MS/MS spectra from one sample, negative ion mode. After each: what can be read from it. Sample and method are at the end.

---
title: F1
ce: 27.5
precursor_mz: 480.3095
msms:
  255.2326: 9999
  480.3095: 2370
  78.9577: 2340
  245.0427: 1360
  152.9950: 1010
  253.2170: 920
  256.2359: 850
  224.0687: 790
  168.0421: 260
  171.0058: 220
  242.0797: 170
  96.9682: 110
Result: Ion C23H47NO7P-, likely [M-H]- of C23H48NO7P; structure open.
Ranked candidates for C23H48NO7P [M-H]-: 0.30 CCCCCCCCCCCCCCCC(=O)OCC(O)COP(=O)(O)OCCN(C)C | 0.70 something else
Fragment ions: 480.3095 = precursor | 255.2326 = C16H31O2- | 253.2170 = C16H29O2- | 224.0687 = C7H15NO5P- | 152.9950 = C3H6O5P-

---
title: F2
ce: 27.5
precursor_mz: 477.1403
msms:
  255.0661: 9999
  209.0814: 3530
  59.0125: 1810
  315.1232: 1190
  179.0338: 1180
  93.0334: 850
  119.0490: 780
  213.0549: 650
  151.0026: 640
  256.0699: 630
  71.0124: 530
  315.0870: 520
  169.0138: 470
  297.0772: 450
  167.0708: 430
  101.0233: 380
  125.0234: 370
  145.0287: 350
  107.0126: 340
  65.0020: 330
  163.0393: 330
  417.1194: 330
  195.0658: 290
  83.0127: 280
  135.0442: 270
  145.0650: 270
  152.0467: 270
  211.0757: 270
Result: Ion C23H25O11-, likely [M-H]- of C23H26O11; structure open.
Fragment ions: 315.1232 = C18H19O5- | 315.0870 = C17H15O6- | 297.0772 = C17H13O5- | 255.0661 = C15H11O4- | 213.0549 = C13H9O3- | 209.0814 = C11H13O4- | 169.0138 = C7H5O5- | 167.0708 = C9H11O3-

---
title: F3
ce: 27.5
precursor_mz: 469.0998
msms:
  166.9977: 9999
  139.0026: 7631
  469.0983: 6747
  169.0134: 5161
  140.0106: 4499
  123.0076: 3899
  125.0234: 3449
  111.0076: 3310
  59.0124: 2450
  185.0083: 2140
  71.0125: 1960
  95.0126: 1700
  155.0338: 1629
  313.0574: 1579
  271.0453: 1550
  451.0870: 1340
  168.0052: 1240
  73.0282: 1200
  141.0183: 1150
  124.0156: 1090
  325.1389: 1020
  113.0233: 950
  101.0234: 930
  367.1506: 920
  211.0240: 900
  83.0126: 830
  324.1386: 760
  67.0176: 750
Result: Candidate ion formulas, none certain: C21H17N4O9- (93% of fragment height). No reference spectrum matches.

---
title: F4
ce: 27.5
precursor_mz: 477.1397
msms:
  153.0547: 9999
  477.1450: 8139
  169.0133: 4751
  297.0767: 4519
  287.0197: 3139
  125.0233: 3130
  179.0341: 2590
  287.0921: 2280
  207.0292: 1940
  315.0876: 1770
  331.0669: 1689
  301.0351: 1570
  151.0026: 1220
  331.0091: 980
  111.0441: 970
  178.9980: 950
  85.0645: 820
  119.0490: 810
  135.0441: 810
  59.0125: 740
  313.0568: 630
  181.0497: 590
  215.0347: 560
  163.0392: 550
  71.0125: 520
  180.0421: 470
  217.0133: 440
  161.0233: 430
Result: Neutral losses: C6H10O5 to 315.0876, C6H12O6 to 297.0767. No confident formula. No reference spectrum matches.

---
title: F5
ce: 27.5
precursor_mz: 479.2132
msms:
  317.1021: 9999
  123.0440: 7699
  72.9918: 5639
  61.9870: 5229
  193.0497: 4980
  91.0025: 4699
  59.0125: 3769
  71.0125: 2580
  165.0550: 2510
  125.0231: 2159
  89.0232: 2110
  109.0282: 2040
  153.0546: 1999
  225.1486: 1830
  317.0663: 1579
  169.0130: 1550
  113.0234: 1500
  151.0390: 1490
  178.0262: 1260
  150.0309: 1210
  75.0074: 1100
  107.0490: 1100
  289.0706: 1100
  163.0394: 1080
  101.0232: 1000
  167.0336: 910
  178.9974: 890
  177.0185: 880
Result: Fragments with one fitting formula: 150.0309 C6H4N3O2-. No confident formula. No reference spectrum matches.

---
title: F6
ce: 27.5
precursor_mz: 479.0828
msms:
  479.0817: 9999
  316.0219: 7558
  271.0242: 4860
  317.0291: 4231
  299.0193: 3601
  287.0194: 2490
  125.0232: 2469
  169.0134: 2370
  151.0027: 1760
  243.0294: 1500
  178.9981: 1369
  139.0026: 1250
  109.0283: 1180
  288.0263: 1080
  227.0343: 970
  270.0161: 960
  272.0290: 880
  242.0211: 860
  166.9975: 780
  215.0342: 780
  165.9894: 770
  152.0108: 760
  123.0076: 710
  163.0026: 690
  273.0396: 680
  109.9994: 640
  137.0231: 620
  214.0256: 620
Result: Likely Myricetin-3-O-galactoside, O=c1c(OC2OC(CO)C(O)C(O)C2O)c(-c2cc(O)c(O)c(O)c2)oc2cc(O)cc(O)c12 or a close isomer (C21H20O13, [M-H]-). Likely class: Flavonoids.
Fragment ions: 479.0817 = precursor | 316.0219 = C15H8O8-• | 273.0396 = C14H9O6- | 243.0294 = C13H7O5- | 227.0343 = C13H7O4- | 215.0342 = C12H7O4- | 169.0134 = C7H5O5- | 152.0108 = C7H4O4-•

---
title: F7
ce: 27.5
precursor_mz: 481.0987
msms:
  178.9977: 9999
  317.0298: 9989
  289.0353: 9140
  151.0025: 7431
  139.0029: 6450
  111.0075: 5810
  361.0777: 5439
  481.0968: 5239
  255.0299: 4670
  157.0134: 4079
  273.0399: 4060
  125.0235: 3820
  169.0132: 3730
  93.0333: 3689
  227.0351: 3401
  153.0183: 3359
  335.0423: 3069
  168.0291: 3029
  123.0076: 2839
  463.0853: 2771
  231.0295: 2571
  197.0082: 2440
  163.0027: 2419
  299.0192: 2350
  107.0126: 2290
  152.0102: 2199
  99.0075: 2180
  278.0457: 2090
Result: Ion C21H21O13-, likely [M-H]- of C21H22O13; structure open.
Ranked candidates for C21H22O13 [M-H]-: 0.05 O=C1c2c(O)cc(O)cc2OC(c2ccc(O)c(O)c2)C1(O)OC1OC(CO)C(O)C(O)C1O | 0.05 O=C1c2c(O)cc(O)cc2OC(c2cc(O)c(O)c(O)c2)C1OC1OC(CO)C(O)C(O)C1O | 0.90 something else
Fragment ions: 481.0968 = precursor | 361.0777 = C14H17O11- | 317.0298 = C15H9O8- | 289.0353 = C14H9O7- | 273.0399 = C14H9O6- | 231.0295 = C12H7O5- | 227.0351 = C13H7O4- | 197.0082 = C8H5O6- | 157.0134 = C6H5O5- | 125.0235 = C6H5O3-

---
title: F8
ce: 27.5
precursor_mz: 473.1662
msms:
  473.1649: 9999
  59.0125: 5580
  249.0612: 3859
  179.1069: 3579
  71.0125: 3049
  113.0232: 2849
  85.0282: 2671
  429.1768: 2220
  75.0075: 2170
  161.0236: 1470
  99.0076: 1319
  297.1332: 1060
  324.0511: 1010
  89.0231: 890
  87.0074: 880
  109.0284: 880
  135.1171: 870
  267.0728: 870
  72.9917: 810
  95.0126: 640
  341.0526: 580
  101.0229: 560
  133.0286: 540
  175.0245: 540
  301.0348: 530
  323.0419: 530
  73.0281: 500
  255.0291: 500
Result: Neutral losses: CO2 to 429.1768, C6H8O6 to 297.1332. No confident formula. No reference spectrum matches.

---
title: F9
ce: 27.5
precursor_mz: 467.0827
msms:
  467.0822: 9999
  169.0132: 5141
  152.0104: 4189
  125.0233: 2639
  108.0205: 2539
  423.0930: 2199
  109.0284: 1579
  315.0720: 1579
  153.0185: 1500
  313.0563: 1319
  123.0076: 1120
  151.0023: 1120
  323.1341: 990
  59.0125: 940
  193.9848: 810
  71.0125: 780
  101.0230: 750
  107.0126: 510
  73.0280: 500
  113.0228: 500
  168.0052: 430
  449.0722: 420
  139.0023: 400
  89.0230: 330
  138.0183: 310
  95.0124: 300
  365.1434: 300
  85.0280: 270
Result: Neutral losses: CO2 to 423.0930. Fragments with one fitting formula: 108.0205 C4H2N3O-. No confident formula. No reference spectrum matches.

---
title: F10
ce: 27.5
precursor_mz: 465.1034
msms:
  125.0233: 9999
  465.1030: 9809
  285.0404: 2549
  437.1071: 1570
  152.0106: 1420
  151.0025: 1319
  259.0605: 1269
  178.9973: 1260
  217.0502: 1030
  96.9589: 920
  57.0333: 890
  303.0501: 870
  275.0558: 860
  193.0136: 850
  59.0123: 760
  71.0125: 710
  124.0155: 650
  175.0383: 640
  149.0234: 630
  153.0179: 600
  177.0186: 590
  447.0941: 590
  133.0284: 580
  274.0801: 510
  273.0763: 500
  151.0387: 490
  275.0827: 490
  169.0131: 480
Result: Best ion formula, uncertain: C21H21O12-. This spectrum alone may not be enough to confirm it.

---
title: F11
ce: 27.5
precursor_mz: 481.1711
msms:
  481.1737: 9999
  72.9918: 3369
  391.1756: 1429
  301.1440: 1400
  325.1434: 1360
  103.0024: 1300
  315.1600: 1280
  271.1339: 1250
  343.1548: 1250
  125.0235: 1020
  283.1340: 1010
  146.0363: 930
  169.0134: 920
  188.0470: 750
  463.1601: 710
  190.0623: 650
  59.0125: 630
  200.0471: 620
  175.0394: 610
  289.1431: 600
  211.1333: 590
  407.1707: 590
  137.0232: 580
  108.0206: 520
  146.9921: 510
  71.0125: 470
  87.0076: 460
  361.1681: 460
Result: Best ion formula, uncertain: C23H29O11-.
Fragment ions: 481.1737 = precursor | 463.1601 = C23H27O10- loss of H2O | 407.1707 = C21H27O8- loss of C2H2O3 | 391.1756 = C21H27O7- loss of C2H2O4 | 343.1548 = C20H23O5- | 315.1600 = C19H23O4- | 301.1440 = C18H21O4- | 283.1340 = C18H19O3- | 271.1339 = C17H19O3- | 211.1333 = C12H19O3- | 200.0471 = C12H8O3-• | 188.0470 = C11H8O3-• | 175.0394 = C10H7O3- | 169.0134 = C7H5O5- | 146.0363 = C9H6O2-• | 125.0235 = C6H5O3-

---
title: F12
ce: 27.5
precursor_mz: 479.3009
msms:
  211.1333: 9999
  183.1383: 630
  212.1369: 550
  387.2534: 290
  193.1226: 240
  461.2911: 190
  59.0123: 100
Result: Ion C27H43O7-, likely [M-H]- of C27H44O7; structure open.
Fragment ions: 211.1333 = C12H19O3- | 183.1383 = C11H19O2-

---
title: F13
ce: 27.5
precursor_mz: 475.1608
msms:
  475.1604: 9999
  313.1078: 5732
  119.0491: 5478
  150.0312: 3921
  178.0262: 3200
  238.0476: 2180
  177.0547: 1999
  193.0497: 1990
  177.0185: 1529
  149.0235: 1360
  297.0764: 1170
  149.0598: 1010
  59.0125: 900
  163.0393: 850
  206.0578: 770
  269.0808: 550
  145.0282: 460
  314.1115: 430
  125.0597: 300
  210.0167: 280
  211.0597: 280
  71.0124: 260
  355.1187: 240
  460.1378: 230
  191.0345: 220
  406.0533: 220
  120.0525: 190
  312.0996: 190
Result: Neutral losses: C6H10O5 to 313.1078. Fragments with one fitting formula: 150.0312 C6H4N3O2-. No confident formula. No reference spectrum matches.

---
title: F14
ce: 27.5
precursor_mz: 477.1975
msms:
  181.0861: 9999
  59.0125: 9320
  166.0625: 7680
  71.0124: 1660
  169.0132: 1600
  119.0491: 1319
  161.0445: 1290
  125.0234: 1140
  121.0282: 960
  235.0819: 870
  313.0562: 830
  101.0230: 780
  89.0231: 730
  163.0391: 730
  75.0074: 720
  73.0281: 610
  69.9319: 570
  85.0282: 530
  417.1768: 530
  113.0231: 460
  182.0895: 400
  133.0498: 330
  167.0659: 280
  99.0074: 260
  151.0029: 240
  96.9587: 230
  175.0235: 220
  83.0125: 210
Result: Best ion formula, uncertain: C21H33O12-. This spectrum alone may not be enough to confirm it.

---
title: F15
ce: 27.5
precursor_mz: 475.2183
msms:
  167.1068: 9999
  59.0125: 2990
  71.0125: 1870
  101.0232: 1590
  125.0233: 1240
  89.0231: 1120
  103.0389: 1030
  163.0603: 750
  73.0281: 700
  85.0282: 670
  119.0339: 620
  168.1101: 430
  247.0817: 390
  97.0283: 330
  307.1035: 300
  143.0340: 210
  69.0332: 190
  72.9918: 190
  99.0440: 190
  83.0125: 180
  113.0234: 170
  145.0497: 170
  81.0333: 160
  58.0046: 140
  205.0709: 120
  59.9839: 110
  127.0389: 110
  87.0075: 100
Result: Best ion formula, uncertain: C22H35O11-. This spectrum alone may not be enough to confirm it.
Fragment ions: 167.1068 = C10H15O2- | 163.0603 = C6H11O5-

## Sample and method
Species named by the depositors: Cheniella glauca
MS platform: Q Exactive
Dataset: Reference metabolome of Cheniella glauca, several tissues, redundant spectra removed
